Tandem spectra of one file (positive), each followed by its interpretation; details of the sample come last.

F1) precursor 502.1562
70.0658 31 C4H8N+
72.0816 58 C4H10N+
85.0291 25 C4H5O2+
86.0972 100 C5H12N+
101.0715 26
125.0476 22 C6H7NO2+•
127.0393 24 C6H7O3+
134.0606 35 C8H8NO+
137.0602 44 C8H9O2+
171.1132 20
178.0501 39 C9H8NO3+
341.1513 40
466.1355 55 C21H24NO11+ (2 H2O lost)
484.1470 67 C21H26NO12+ (H2O lost)
Annotation: Likely formula C21H27NO13 ([M+H]+, ion C21H28NO13+). tR 428 s.

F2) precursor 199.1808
69.0707 24 C5H9+ (C6H14N2O lost)
74.0973 100 C4H12N+ (C7H11NO lost)
86.0972 21 C5H12N+ (C6H11NO lost)
93.0706 27 C7H9+ (C4H14N2O lost)
100.0764 31 C5H10NO+ (C6H13N lost)
104.0350 25
121.0764 9
153.1022 11
154.0866 11
163.0872 15
172.0974 26
181.0857 10
181.0980 24
199.1810 33 precursor
Annotation: Likely formula C11H22N2O ([M+H]+, ion C11H23N2O+). tR 424 s.

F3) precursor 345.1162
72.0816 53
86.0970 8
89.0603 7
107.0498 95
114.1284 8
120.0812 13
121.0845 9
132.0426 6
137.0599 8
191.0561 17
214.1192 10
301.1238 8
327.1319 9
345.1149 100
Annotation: Fragments with one fitting formula: 120.0812 C8H10N+, 114.1284 C7H16N+, 107.0498 C7H7O+, 89.0603 C4H9O2+, 86.0970 C5H12N+, 72.0816 C4H10N+. tR 426 s.

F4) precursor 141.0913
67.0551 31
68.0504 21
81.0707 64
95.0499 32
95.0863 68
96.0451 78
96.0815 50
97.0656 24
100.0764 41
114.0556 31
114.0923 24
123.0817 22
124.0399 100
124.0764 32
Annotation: Precursor loses H2O to 123.0817, CH2O2 to 95.0863, C2H6O to 95.0499, C2H4O2 to 81.0707. Fragments with one fitting formula: 100.0764 C5H10NO+, 97.0656 C6H9O+, 96.0815 C6H10N+, 96.0451 C5H6NO+, 95.0863 C7H11+, 95.0499 C6H7O+, 81.0707 C6H9+, 68.0504 C4H6N+, 67.0551 C5H7+. tR 422 s.

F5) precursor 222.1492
58.0661 54 C3H8N+ (C10H12O2 lost)
73.0657 23 C4H9O+ (C9H11NO lost)
88.0764 73 C4H10NO+ (C9H10O lost)
89.0604 37
91.0549 49 C7H7+ (C6H13NO2 lost)
119.0498 58 C8H7O+ (C5H13NO lost)
121.0655 65 C8H9O+ (C5H11NO lost)
135.0447 39 C8H7O2+ (C5H13N lost)
149.0238 37
163.0396 28
178.1233 45 C11H16NO+ (C2H4O lost)
204.1026 42
205.0983 54
206.0818 100
Annotation: Tentative composition C13H20NO2+. tR 428 s.

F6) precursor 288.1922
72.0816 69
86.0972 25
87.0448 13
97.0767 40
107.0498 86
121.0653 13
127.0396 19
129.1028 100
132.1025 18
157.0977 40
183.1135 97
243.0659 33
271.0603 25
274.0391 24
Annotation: Fragments with one fitting formula: 157.0977 C7H13N2O2+, 132.1025 C6H14NO2+, 129.1028 C6H13N2O+, 127.0396 C6H7O3+, 121.0653 C8H9O+, 107.0498 C7H7O+, 97.0767 C5H9N2+, 87.0448 C4H7O2+, 86.0972 C5H12N+, 72.0816 C4H10N+. Often a marker: 86.0972 (leucine or isoleucine immonium); isomers are possible. Formula candidates: C13H26N3O4+ 0.33. tR 424 s.

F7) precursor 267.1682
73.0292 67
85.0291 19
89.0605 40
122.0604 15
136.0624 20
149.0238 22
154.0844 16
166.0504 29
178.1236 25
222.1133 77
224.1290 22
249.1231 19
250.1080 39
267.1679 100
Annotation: Tentative composition C12H24N2NaO3+. This ion alone may not settle the call. tR 424 s.

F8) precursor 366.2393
69.0343 21 C4H5O+
84.0816 17 C5H10N+
85.0291 11 C4H5O2+
91.0550 43 C7H7+
93.0706 100 C7H9+
107.0498 22 C7H7O+
117.0702 12 C9H9+
123.1172 12 C9H15+
126.0919 12 C7H12NO+
151.1120 30 C10H15O+
179.0708 17 C10H11O3+ (C9H21N3O lost)
207.0782 18 C10H11N2O3+ (C9H21NO lost)
243.1135 15
264.1230 20
Annotation: Tentative composition C19H32N3O4+. This scan alone may not settle the call. tR 437 s.

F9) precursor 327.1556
70.0660 34 C4H8N+
98.9849 43
166.0505 26 C8H8NO3+ (C7H15NO3 lost)
178.1232 24 C11H16NO+ (C4H7NO5 lost)
222.1132 56 C12H16NO3+ (C3H7NO3 lost)
224.1286 31 C12H18NO3+ (C3H5NO3 lost)
249.1239 20 C13H17N2O3+ (C2H6O3 lost)
250.1079 98 C13H16NO4+ (C2H7NO2 lost)
251.1117 20
264.1237 25 C14H18NO4+ (CH5NO2 lost)
267.1347 76 C13H19N2O4+ (C2H4O2 lost)
274.1077 37
292.1185 100
293.1218 24
Annotation: Tentative composition C15H23N2O6+. tR 426 s.

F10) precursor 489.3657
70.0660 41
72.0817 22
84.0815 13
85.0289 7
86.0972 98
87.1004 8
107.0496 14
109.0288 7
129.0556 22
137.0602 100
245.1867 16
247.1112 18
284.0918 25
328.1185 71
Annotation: Fragments with one fitting formula: 129.0556 C6H9O3+, 109.0288 C6H5O2+, 107.0496 C7H7O+, 86.0972 C5H12N+, 85.0289 C4H5O2+, 84.0815 C5H10N+, 70.0660 C4H8N+. Often a marker: 86.0972 (leucine or isoleucine immonium), 70.0660 (proline immonium); isomers are possible. tR 425 s.

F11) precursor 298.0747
73.0291 56 C3H5O2+
86.0971 62 C5H12N+
87.0446 62 C4H7O2+
107.0498 79 C7H7O+ (C6H9NO4S lost)
110.0717 60
120.0812 55 C8H10N+ (C5H6O5S lost)
130.9389 99
137.0601 82 C8H9O2+ (C5H7NO3S lost)
156.0771 75
169.0323 79 C8H9O2S+ (C5H7NO3 lost)
187.0015 100
195.0656 53 C10H11O4+ (C3H5NOS lost)
196.0430 67 C9H10NO2S+ (C4H6O3 lost)
298.0725 54 precursor
Annotation: Composition C13H16NO5S+; not identified further. This scan alone may not settle the call. tR 427 s.

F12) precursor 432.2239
70.0659 36
72.0814 26
81.0342 28 C5H5O+
85.0289 28 C4H5O2+
86.0974 100
87.1004 23
89.0605 29 C4H9O2+
107.0497 55 C7H7O+
109.0288 15 C6H5O2+
127.0392 30 C6H7O3+
137.0603 52 C8H9O2+
142.0868 59
187.0606 23 C8H11O5+
213.1235 25
Annotation: Tentative composition C20H34NO9+. tR 433 s.

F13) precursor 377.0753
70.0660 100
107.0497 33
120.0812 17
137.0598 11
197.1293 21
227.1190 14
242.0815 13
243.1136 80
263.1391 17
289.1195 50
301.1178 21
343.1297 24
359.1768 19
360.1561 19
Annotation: Fragments with one fitting formula: 120.0812 C8H10N+, 107.0497 C7H7O+, 70.0660 C4H8N+. Often a marker: 120.0812 (phenylalanine immonium), 70.0660 (proline immonium); isomers are possible. Formula candidates: C15H18KN2O7+ 0.09. tR 432 s.

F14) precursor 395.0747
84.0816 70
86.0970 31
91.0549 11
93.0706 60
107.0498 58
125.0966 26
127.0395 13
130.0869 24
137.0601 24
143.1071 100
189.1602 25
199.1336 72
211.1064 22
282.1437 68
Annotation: Fragments with one fitting formula: 143.1071 C8H15O2+, 130.0869 C6H12NO2+, 127.0395 C6H7O3+, 125.0966 C8H13O+, 107.0498 C7H7O+, 93.0706 C7H9+, 91.0549 C7H7+, 86.0970 C5H12N+, 84.0816 C5H10N+. Often a marker: 86.0970 (leucine or isoleucine immonium), 84.0816 (lysine or pipecolate immonium); isomers are possible. tR 422 s.

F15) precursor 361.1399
72.0816 42 C4H10N+
84.0816 19 C5H10N+
85.0291 19 C4H5O2+
89.1081 34 C4H13N2+
133.0654 25 C9H9O+
137.0602 100 C8H9O2+
155.0432 30
165.0914 23 C10H13O2+ (C8H8N2O4 lost)
183.1022 47 C10H15O3+ (C8H6N2O3 lost)
199.0872 22 C12H11N2O+ (C6H10O5 lost)
247.0583 17
272.0903 16
344.0737 32
361.1413 25 precursor
Annotation: Tentative composition C18H21N2O6+. The call may need more than this one scan. tR 428 s.

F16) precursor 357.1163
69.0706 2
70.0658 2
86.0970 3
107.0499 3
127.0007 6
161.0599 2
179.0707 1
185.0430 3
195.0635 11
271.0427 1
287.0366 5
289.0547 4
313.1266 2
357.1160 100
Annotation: Precursor loses CO2 to 313.1266, C5H8 to 289.0547, C6H10O5 to 195.0635. Fragments with one fitting formula: 107.0499 C7H7O+, 86.0970 C5H12N+, 70.0658 C4H8N+, 69.0706 C5H9+. Often a marker: 86.0970 (leucine or isoleucine immonium), 70.0658 (proline immonium); isomers are possible. tR 431 s.

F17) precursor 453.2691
70.0659 53 C4H8N+
72.0815 24 C4H10N+
84.0815 24 C5H10N+
85.0292 9 C4H5O2+
86.0970 21 C5H12N+
107.0497 12 C7H7O+
110.0718 25 C5H8N3+
112.0874 6 C5H10N3+
120.0814 55 C8H10N+
126.0552 19 C6H8NO2+
129.1022 9 C6H13N2O+
156.0773 36 C6H10N3O2+
220.1791 8 C11H23N3Na+
453.2719 100 precursor
Annotation: Likely formula C20H38N4O6 ([M+Na]+, ion C20H38N4NaO6+). This ion alone may not settle the call. tR 431 s.

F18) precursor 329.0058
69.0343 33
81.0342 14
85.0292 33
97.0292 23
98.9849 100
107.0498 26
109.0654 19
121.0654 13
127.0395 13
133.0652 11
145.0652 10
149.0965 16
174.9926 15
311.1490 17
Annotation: Fragments with one fitting formula: 145.0652 C10H9O+, 133.0652 C9H9O+, 127.0395 C6H7O3+, 121.0654 C8H9O+, 109.0654 C7H9O+, 107.0498 C7H7O+, 97.0292 C5H5O2+, 85.0292 C4H5O2+, 81.0342 C5H5O+, 69.0343 C4H5O+. Formula candidates: C12H10O9P+ 0.43. tR 431 s.

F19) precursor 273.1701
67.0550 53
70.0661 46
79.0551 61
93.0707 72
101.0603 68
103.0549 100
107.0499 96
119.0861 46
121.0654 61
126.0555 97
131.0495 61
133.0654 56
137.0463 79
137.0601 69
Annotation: Fragments with one fitting formula: 137.0463 C5H5N4O+, 101.0603 C5H9O2+, 93.0707 C7H9+, 79.0551 C6H7+, 67.0550 C5H7+. tR 421 s.

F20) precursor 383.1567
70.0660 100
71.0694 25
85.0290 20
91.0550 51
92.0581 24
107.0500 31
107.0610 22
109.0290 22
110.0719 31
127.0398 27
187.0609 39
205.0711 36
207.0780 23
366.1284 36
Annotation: Formula candidates: C16H23N4O7+ 0.84. Under C16H23N4O7+: fragment formulas: 207.0780 C10H11N2O3+, 205.0711 C8H13O6+, 187.0609 C8H11O5+, 127.0398 C6H7O3+, 110.0719 C5H8N3+, 109.0290 C6H5O2+, 107.0610 C6H7N2+, 107.0500 C7H7O+, 91.0550 C7H7+, 85.0290 C4H5O2+, 70.0660 C4H8N+. tR 437 s.

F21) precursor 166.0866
79.0550 17 C6H7+ (C3H5NO2 lost)
81.0707 13 C6H9+ (C3H3NO2 lost)
84.9604 27
91.0549 17 C7H7+ (C2H5NO2 lost)
93.0706 100 C7H9+ (C2H3NO2 lost)
107.0498 12 C7H7O+ (C2H5NO lost)
107.0862 18 C8H11+ (CHNO2 lost)
109.0654 75 C7H9O+ (C2H3NO lost)
111.0811 12 C7H11O+ (C2HNO lost)
120.0814 19 C8H10N+ (CH2O2 lost)
121.0653 14 C8H9O+ (CH3NO lost)
121.1017 61
131.0860 58
149.0966 100
Annotation: Likely formula C9H11NO2 ([M+H]+, ion C9H12NO2+). tR 444 s.

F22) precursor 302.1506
70.0660 100 C4H8N+
72.0815 8 C4H10N+
86.0971 23 C5H12N+
107.0498 15 C7H7O+ (C9H13N3O2 lost)
112.0760 11 C6H10NO+ (C10H10N2O2 lost)
136.0759 12 C8H10NO+ (C8H10N2O2 lost)
137.0604 15 C8H9O2+ (C8H11N3O lost)
138.0915 9 C8H12NO+ (C8H8N2O2 lost)
156.1382 9
157.1423 9
258.1125 15
284.1118 15
285.1259 13 C16H17N2O3+ (NH3 lost)
302.1497 33 precursor
Annotation: Tentatively prolyltryptophan, O=C(O)C(Cc1c[nH]c2ccccc12)NC(=O)C1CCCN1 or a related isomer (C16H19N3O3, [M+H]+). Likely class: Carboxylic acids and derivatives. tR 430 s.
Structure candidates for C16H19N3O3 [M+H]+, most likely first: 28% prolyltryptophan, O=C(O)C(Cc1c[nH]c2ccccc12)NC(=O)C1CCCN1; 72% other

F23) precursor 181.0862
55.0188 7 C3H3O+ (C7H10O2 lost)
91.0550 24 C7H7+ (C3H6O3 lost)
93.0706 15 C7H9+ (C3H4O3 lost)
103.0549 21 C8H7+ (C2H6O3 lost)
119.0497 25 C8H7O+ (C2H6O2 lost)
121.0654 23 C8H9O+ (C2H4O2 lost)
131.0496 10 C9H7O+ (CH6O2 lost)
135.0809 7 C9H11O+ (CH2O2 lost)
136.0761 68
137.0601 100 C8H9O2+ (C2H4O lost)
138.0633 11
151.0758 14 C9H11O2+ (CH2O lost)
164.0709 51
181.0841 8
Annotation: Likely formula C10H12O3 ([M+H]+, ion C10H13O3+). tR 435 s.
Structure candidates for C10H12O3 [M+H]+, most likely first: 25% Coniferyl alcohol, COc1cc(C=CCO)ccc1O; 75% other

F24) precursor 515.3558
70.0661 26 C4H8N+
72.0817 26 C4H10N+
84.0815 67 C5H10N+
86.0972 46 C5H12N+
129.1028 100 C6H13N2O+
137.0600 15 C8H9O2+
157.1339 15 C8H17N2O+
175.0971 5 C8H15O4+
187.1088 6 C8H15N2O3+
231.1026 14 C14H15O3+
259.0975 75 C15H15O4+
305.1025 40
384.2592 5
515.3587 55 precursor
Annotation: Likely formula C24H46N6O6 ([M+H]+, ion C24H47N6O6+). tR 434 s.

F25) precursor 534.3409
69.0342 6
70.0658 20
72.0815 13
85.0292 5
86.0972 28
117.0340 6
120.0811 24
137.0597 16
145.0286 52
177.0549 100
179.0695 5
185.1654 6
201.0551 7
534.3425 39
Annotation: Fragments with one fitting formula: 120.0811 C8H10N+, 86.0972 C5H12N+, 85.0292 C4H5O2+, 72.0815 C4H10N+, 70.0658 C4H8N+, 69.0342 C4H5O+. Often a marker: 120.0811 (phenylalanine immonium), 86.0972 (leucine or isoleucine immonium), 70.0658 (proline immonium); isomers are possible. tR 443 s.

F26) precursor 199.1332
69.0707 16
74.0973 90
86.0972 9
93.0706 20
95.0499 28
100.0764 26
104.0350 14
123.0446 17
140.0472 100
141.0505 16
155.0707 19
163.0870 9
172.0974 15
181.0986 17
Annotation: Likely formula C11H18O3 ([M+H]+, ion C11H19O3+). tR 427 s.

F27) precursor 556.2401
91.0550 21 C7H7+
103.0549 26 C8H7+
105.0706 21 C8H9+
119.0498 50 C8H7O+
131.0497 96 C9H7O+
133.0653 21 C9H9O+
137.0601 85 C8H9O2+
147.0443 20 C9H7O2+
151.0758 31 C9H11O2+
161.0601 100 C10H9O2+
163.0758 61 C10H11O2+
175.0758 22 C11H11O2+
179.0707 28 C10H11O3+
311.1282 19
Annotation: Tentatively COc1cc(C(OC2OC(CO)C(O)C(O)C2O)C(CO)Oc2ccc(C=CCO)cc2OC)ccc1O or a related isomer (C26H34O12, [M+NH4]+). tR 442 s.
Structure candidates for C26H34O12 [M+NH4]+, most likely first: 30% Citrusin A, COc1cc(C=CCO)ccc1OC(CO)C(O)c1ccc(OC2OC(CO)C(O)C(O)C2O)c(OC)c1; 13% COc1ccc(C(OC2OC(CO)C(O)C(O)C2O)C(CO)Oc2ccc(C=CCO)cc2OC)cc1O; 11% COc1cc(C(OC2OC(CO)C(O)C(O)C2O)C(CO)Oc2ccc(C=CCO)cc2OC)ccc1O; 7% COc1cc(C(O)C(CO)Oc2ccc(C=CCOC3OC(CO)C(O)C(O)C3O)cc2OC)ccc1O; 7% COc1cc(C(O)C(COC2OC(CO)C(O)C(O)C2O)Oc2ccc(C=CCO)cc2OC)ccc1O; 32% other

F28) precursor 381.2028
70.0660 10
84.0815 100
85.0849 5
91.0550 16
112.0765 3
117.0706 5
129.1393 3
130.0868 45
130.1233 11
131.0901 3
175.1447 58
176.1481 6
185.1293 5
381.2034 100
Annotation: Formula candidates: C19H29N2O6+ 0.67. If right, neutral C19H28N2O6, [M+H]+. Under C19H29N2O6+: peaks explained: 185.1293 C9H17N2O2+, 175.1447 C8H19N2O2+, 130.1233 C7H16NO+, 130.0868 C6H12NO2+, 117.0706 C9H9+, 91.0550 C7H7+, 84.0815 C5H10N+, 70.0660 C4H8N+. tR 432 s.

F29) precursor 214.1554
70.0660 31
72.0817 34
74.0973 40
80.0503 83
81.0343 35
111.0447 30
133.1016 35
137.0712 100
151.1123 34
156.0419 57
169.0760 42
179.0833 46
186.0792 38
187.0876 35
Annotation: Fragments with one fitting formula: 133.1016 C10H13+, 111.0447 C6H7O2+, 81.0343 C5H5O+, 80.0503 C5H6N+, 74.0973 C4H12N+. tR 425 s.

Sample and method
Organism or sample type: Cyrtopodium glutiniferum
MS platform: Q Exactive Plus
Preparation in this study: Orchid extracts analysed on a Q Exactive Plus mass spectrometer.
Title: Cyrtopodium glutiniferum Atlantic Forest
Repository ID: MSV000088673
